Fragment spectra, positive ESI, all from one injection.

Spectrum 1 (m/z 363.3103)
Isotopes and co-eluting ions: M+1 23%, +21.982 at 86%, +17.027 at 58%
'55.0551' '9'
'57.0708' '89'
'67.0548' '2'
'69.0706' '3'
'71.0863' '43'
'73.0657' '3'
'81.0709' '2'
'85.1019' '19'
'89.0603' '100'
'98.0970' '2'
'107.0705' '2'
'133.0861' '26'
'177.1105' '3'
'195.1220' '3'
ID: Likely 3,6,9,12-Tetraoxatetracosan-1-ol, CCCCCCCCCCCCOCCOCCOCCOCCO or a close isomer (C20H42O5, [M+H]+). Class: Organooxygen compounds. Retention time: 606 s. Energy setting: 60.
Peak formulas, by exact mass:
55.0551: C4H7+
57.0708: C4H9+
71.0863: C5H11+
85.1019: C6H13+
Chance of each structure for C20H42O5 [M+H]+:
3,6,9,12-Tetraoxatetracosan-1-ol, CCCCCCCCCCCCOCCOCCOCCOCCO 89%
something else 11%

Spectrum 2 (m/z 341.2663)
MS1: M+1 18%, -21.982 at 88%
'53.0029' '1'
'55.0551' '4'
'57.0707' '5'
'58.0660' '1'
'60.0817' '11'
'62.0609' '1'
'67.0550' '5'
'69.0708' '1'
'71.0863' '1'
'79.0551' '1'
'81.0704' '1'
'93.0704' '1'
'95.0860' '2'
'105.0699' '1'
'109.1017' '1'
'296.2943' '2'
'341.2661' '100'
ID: The ion is C18H38NaO4+. Class: Organooxygen compounds. This ion alone may not settle the call. Retention time: 608 s. Energy setting: 60.
Peak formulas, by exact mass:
53.0029: C3HO+
55.0551: C4H7+
57.0707: C4H9+
67.0550: C5H7+
69.0708: C5H9+
71.0863: C5H11+
79.0551: C6H7+
81.0704: C6H9+
93.0704: C7H9+
95.0860: C7H11+
105.0699: C8H9+
109.1017: C8H13+
341.2661: C18H38NaO4+ precursor

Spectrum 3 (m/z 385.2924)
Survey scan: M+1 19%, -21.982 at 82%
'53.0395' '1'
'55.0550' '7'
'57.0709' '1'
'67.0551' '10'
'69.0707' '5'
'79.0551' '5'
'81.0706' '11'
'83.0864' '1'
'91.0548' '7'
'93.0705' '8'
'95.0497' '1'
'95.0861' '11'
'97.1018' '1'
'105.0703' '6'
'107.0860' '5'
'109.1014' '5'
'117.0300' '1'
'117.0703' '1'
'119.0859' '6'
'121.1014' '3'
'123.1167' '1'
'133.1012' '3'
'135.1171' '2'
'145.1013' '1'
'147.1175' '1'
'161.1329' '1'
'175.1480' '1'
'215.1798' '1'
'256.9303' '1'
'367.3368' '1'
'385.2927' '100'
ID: Likely 3,6,9,12-Tetraoxatetracosan-1-ol, CCCCCCCCCCCCOCCOCCOCCOCCO or a close isomer (C20H42O5, [M+Na]+). Class: Organooxygen compounds. This ion alone may not settle the call. Retention time: 608 s. Energy setting: 60.
Peak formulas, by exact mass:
53.0395: C4H5+
55.0550: C4H7+
57.0709: C4H9+
67.0551: C5H7+
69.0707: C5H9+
79.0551: C6H7+
81.0706: C6H9+
83.0864: C6H11+
91.0548: C7H7+
93.0705: C7H9+
95.0497: C6H7O+
95.0861: C7H11+
97.1018: C7H13+
105.0703: C8H9+
107.0860: C8H11+
109.1014: C8H13+
117.0703: C9H9+
119.0859: C9H11+
121.1014: C9H13+
123.1167: C9H15+
133.1012: C10H13+
135.1171: C10H15+
145.1013: C11H13+
147.1175: C11H15+
161.1329: C12H17+
175.1480: C13H19+
385.2927: C20H42NaO5+ precursor

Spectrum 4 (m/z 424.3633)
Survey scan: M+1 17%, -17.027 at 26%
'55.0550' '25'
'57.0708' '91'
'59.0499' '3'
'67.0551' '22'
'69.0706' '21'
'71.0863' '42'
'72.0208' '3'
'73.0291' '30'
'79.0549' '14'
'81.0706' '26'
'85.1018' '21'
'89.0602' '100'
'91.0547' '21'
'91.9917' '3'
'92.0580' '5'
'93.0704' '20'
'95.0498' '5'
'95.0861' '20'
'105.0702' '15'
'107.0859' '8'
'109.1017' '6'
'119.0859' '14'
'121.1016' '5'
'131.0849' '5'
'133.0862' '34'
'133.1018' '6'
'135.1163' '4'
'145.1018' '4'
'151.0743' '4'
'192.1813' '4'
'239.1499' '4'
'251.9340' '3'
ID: [M+NH4]+ of C22H46O6; a weak lead is Laureth-5, CCCCCCCCCCCCOCCOCCOCCOCCOCCO or something close to it. Class: Organooxygen compounds. Retention time: 611 s. Energy setting: 60.
Peak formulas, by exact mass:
55.0550: C4H7+
57.0708: C4H9+
67.0551: C5H7+
69.0706: C5H9+
71.0863: C5H11+
73.0291: C3H5O2+
79.0549: C6H7+
81.0706: C6H9+
85.1018: C6H13+
91.0547: C7H7+
93.0704: C7H9+
95.0498: C6H7O+
95.0861: C7H11+
105.0702: C8H9+
107.0859: C8H11+
109.1017: C8H13+
119.0859: C9H11+
121.1016: C9H13+
133.1018: C10H13+
145.1018: C11H13+
239.1499: C10H23O6+
Chance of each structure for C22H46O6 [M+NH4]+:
Laureth-5, CCCCCCCCCCCCOCCOCCOCCOCCOCCO 50%
something else 50%

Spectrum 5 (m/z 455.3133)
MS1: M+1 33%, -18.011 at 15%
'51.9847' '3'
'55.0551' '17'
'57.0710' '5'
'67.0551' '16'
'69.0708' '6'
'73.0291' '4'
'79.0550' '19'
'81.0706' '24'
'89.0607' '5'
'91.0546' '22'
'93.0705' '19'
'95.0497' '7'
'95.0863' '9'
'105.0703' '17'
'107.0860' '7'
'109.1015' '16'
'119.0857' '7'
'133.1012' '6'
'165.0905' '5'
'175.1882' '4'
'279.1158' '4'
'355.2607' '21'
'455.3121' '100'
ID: Fragments with one fitting formula: 119.0857 C9H11+, 109.1015 C8H13+, 107.0860 C8H11+, 105.0703 C8H9+, 95.0863 C7H11+, 95.0497 C6H7O+, 93.0705 C7H9+, 91.0546 C7H7+, 81.0706 C6H9+, 79.0550 C6H7+, 73.0291 C3H5O2+. Often a marker: 91.0546 (benzyl or tropylium); isomers are possible. Retention time: 612 s. Energy setting: 60.

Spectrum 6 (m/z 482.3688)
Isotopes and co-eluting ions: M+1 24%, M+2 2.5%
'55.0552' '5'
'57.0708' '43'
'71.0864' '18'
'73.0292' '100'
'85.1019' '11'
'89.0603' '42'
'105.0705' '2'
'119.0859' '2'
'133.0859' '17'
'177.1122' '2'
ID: Tentative composition C24H52NO8+. Retention time: 613 s. Energy setting: 60.
Peak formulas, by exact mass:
55.0552: C4H7+
57.0708: C4H9+
71.0864: C5H11+
73.0292: C3H5O2+
85.1019: C6H13+
89.0603: C4H9O2+
133.0859: C6H13O3+

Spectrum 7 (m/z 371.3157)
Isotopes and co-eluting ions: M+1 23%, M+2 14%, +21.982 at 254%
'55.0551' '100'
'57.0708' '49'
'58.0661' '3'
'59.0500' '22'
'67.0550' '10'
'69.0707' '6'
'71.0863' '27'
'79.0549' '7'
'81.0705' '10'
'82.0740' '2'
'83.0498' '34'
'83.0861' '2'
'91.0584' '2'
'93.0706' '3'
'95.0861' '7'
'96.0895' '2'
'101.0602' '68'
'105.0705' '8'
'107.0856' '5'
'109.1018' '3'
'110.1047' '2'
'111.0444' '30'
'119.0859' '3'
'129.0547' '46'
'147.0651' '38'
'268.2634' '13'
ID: Tentatively Di(2-ethylhexyl) adipate, CCCCC(CC)COC(=O)CCCCC(=O)OCC(CC)CCCC (C22H42O4, [M+H]+). Class: Fatty Acyls. Retention time: 615 s. Energy setting: 60.
Peak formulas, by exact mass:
55.0551: C4H7+
57.0708: C4H9+
59.0500: C3H7O+
67.0550: C5H7+
69.0707: C5H9+
71.0863: C5H11+
79.0549: C6H7+
81.0705: C6H9+
83.0498: C5H7O+
95.0861: C7H11+
101.0602: C5H9O2+
105.0705: C8H9+
107.0856: C8H11+
111.0444: C6H7O2+
129.0547: C6H9O3+
147.0651: C6H11O4+
Chance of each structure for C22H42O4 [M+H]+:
Di(2-ethylhexyl) adipate, CCCCC(CC)COC(=O)CCCCC(=O)OCC(CC)CCCC 55%
something else 45%

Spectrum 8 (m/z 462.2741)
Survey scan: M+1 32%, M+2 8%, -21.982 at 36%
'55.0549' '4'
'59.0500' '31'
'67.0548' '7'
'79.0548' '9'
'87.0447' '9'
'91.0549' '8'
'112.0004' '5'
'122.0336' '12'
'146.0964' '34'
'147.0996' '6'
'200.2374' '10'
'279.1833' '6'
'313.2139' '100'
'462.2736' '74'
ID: Fragments with one fitting formula: 91.0549 C7H7+, 87.0447 C4H7O2+, 79.0548 C6H7+, 67.0548 C5H7+. Retention time: 615 s. Energy setting: 60.

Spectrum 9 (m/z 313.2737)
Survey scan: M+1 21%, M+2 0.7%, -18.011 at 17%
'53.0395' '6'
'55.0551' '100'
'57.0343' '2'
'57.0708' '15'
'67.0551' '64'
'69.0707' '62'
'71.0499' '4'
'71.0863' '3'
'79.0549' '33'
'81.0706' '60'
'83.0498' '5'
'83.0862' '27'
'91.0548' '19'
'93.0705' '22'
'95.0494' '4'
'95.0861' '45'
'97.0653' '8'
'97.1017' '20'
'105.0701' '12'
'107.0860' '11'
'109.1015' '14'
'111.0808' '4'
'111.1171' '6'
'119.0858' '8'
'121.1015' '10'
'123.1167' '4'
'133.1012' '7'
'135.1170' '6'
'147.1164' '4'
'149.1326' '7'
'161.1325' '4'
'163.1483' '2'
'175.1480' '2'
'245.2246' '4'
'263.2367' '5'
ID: A weak lead: FA 18:1;O methyl ester, C19H36O3, [M+H]+. Retention time: 617 s. Energy setting: 60.
Peak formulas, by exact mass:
53.0395: C4H5+
55.0551: C4H7+
57.0708: C4H9+
67.0551: C5H7+
69.0707: C5H9+
79.0549: C6H7+
81.0706: C6H9+
83.0498: C5H7O+
83.0862: C6H11+
91.0548: C7H7+
93.0705: C7H9+
95.0494: C6H7O+
95.0861: C7H11+
97.0653: C6H9O+
97.1017: C7H13+
105.0701: C8H9+
107.0860: C8H11+
109.1015: C8H13+
111.1171: C8H15+
119.0858: C9H11+
121.1015: C9H13+
123.1167: C9H15+
133.1012: C10H13+
135.1170: C10H15+
149.1326: C11H17+
161.1325: C12H17+

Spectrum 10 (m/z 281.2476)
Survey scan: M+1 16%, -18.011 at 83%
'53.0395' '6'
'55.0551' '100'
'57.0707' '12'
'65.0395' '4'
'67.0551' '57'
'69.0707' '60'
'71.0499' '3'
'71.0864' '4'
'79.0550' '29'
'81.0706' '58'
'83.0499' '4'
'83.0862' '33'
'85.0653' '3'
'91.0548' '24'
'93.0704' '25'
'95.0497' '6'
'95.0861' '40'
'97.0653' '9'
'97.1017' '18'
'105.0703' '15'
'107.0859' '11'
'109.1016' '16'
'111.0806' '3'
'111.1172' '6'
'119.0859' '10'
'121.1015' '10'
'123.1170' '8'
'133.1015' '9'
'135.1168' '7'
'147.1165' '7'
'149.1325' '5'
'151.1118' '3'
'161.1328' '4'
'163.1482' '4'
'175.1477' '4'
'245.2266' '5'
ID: The ion is C18H33O2+. Class: Fatty Acyls. Retention time: 617 s. Energy setting: 60.
Peak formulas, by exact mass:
53.0395: C4H5+
55.0551: C4H7+
57.0707: C4H9+
67.0551: C5H7+
69.0707: C5H9+
79.0550: C6H7+
81.0706: C6H9+
83.0862: C6H11+
91.0548: C7H7+
93.0704: C7H9+
95.0497: C6H7O+
95.0861: C7H11+
97.0653: C6H9O+
97.1017: C7H13+
105.0703: C8H9+
107.0859: C8H11+
109.1016: C8H13+
111.1172: C8H15+
119.0859: C9H11+
121.1015: C9H13+
123.1170: C9H15+
133.1015: C10H13+
135.1168: C10H15+
147.1165: C11H15+
149.1325: C11H17+
163.1482: C12H19+
245.2266: C18H29+ loss of 2 H2O

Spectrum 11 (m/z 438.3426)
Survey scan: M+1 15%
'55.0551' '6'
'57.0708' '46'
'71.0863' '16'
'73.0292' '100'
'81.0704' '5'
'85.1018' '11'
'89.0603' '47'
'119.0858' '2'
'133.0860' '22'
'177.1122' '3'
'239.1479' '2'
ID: Likely formula C22H44O7 ([M+NH4]+, ion C22H48NO7+). Retention time: 619 s. Energy setting: 60.
Peak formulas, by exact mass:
55.0551: C4H7+
57.0708: C4H9+
71.0863: C5H11+
73.0292: C3H5O2+
81.0704: C6H9+
85.1018: C6H13+
89.0603: C4H9O2+
133.0860: C6H13O3+

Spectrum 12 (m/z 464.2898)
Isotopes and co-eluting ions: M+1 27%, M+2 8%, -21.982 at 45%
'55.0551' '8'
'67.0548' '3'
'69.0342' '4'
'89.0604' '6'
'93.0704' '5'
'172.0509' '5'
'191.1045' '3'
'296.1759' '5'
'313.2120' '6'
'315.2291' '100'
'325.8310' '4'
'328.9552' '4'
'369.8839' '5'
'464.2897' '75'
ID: Fragments with one fitting formula: 172.0509 C9H6N3O+, 93.0704 C7H9+, 89.0604 C4H9O2+. Retention time: 623 s. Energy setting: 60.

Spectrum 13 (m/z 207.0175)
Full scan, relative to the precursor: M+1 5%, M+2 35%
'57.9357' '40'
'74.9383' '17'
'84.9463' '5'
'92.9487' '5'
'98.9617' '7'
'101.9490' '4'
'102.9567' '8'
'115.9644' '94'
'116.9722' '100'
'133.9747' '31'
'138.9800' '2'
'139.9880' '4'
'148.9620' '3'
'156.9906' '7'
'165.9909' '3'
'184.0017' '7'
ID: Likely inorganic or metal-containing ion. Retention time: 623 s. Energy setting: 60.

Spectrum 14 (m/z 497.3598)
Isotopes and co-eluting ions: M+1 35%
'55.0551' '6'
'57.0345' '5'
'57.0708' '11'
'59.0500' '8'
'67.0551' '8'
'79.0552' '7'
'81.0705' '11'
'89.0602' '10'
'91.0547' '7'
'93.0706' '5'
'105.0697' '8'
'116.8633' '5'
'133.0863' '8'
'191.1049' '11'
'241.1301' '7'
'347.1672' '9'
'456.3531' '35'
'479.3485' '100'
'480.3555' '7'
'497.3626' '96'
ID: Tentative composition C30H50NaO4+. A better scan would help confirm this. Retention time: 625 s. Energy setting: 60.

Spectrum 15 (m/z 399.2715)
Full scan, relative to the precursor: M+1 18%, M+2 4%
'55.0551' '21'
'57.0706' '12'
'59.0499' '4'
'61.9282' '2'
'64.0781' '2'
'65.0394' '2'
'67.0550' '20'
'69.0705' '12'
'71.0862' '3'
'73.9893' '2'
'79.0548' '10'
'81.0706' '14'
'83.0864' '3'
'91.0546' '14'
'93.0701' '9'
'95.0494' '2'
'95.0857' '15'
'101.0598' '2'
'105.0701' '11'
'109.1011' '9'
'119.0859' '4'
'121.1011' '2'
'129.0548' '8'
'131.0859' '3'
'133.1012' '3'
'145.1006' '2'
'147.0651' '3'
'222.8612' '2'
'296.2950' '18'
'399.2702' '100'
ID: Fragments with one fitting formula: 131.0859 C10H11+, 129.0548 C6H9O3+, 119.0859 C9H11+, 105.0701 C8H9+, 101.0598 C5H9O2+, 95.0857 C7H11+, 95.0494 C6H7O+, 93.0701 C7H9+, 91.0546 C7H7+, 83.0864 C6H11+, 81.0706 C6H9+, 79.0548 C6H7+, 71.0862 C5H11+, 69.0705 C5H9+, 67.0550 C5H7+, 65.0394 C5H5+, 59.0499 C3H7O+, 57.0706 C4H9+. Often a marker: 91.0546 (benzyl or tropylium); isomers are possible. Retention time: 625 s. Energy setting: 60.

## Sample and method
Species: Rattus norvegicus
Instrument: Thermo Q Exactive Orbitrap
Material: feces
Health: CCl4-induced liver fibrosis
Time: 2 weeks
Treatment: Rhododendron molle extract
This injection: chromatography: Reversed phase; ACQUITY UPLC HSS T3 (100 x 2.1mm, 1.8um)
Project: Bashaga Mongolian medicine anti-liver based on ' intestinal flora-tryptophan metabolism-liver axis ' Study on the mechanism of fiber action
